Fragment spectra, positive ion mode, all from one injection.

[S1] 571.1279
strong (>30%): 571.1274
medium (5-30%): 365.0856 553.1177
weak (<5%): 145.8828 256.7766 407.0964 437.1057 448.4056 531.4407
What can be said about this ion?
Precursor loses H2O to 553.1177. Tentative formulas, best first: C28H27O11S+ (63% of fragment height); C19H32KO17+ (63% of fragment height). The first would be C28H26O11S as [M+H]+. Under C28H27O11S+: fragments: 553.1177 C28H25O10S+, 437.1057 C24H21O6S+. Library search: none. RT = 1.9 min

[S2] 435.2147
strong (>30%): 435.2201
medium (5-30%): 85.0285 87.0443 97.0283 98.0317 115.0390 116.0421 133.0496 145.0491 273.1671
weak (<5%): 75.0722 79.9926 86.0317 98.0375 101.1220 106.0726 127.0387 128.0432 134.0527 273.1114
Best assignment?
Tentative formulas, best first: C25H32NaO5+ (63% of fragment height). The first would be C25H32O5 as [M+Na]+. Under C25H32NaO5+: main product ions: 273.1114 C16H17O4+, 145.0491 C6H9O4+, 133.0496 C5H9O4+, 127.0387 C6H7O3+, 115.0390 C5H7O3+, 97.0283 C5H5O2+, 87.0443 C4H7O2+, 85.0285 C4H5O2+. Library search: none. RT = 2.2 min

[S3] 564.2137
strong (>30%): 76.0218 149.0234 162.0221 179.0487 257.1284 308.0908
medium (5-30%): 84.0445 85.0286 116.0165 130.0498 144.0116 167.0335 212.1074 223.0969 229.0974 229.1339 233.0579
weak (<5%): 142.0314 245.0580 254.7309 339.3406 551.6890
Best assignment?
Fragments with one fitting formula: 130.0498 C5H8NO3+, 85.0286 C4H5O2+, 84.0445 C4H6NO+. No formula scored well. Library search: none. RT = 2.8 min

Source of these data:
Organism: Cucumis melo (melon)
Mass spectrometer: Q Exactive
Sample metadata: time: 5 days; material: leaves; treatment: untreated control
Dataset: bacterized leaves
Keywords: Leaves changes after bacterization
